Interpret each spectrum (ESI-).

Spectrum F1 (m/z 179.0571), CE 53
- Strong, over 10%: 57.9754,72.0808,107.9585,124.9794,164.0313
Tentative composition C7H7N4O2-. Some main peaks are unassigned, so the spectrum may be mixed. It comes off at 6.3 min.

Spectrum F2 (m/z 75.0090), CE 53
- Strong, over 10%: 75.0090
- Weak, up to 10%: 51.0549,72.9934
C2H3O3-; most likely C2H4O3 as [M-H]-. No structure assigned. It comes off at 11.0 min.

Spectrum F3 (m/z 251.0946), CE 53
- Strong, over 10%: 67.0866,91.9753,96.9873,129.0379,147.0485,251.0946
Ranked ion formulas (unconfirmed): C10H19O5S- 0.19. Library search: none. It comes off at 5.2 min.

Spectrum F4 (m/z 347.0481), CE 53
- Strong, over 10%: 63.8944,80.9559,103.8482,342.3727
Reads as inorganic or metal-containing ion. Confidence 0.65. It comes off at 1.1 min.

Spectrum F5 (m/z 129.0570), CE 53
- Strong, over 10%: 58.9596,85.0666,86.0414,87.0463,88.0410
Precursor loses C2H2O to 87.0463, CO2 to 85.0666. No formula scored well. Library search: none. It comes off at 3.9 min.

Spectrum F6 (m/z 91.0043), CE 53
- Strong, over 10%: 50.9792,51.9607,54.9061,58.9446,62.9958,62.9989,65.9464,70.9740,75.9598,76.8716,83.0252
Reads as inorganic or metal-containing ion. Confidence 0.65. It comes off at 5.6 min.

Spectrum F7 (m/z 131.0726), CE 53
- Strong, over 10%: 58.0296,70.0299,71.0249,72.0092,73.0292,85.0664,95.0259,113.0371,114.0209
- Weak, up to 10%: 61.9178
No formula scored well. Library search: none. The spectrum may be mixed. It comes off at 12.4 min.

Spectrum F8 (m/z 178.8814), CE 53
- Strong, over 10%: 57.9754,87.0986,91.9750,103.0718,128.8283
Reads as inorganic or metal-containing ion. Confidence 0.65. It comes off at 0.4 min.

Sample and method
Sample origin: Rattus norvegicus
Acquired on: Thermo Q Exactive Orbitrap
Sample metadata: material: serum; time: 3 weeks treatment; dose: 15 mg/kg/day; treatment: fluoxetine; health: chronic social isolation (depression model); group: Chronic social isolation
Dataset: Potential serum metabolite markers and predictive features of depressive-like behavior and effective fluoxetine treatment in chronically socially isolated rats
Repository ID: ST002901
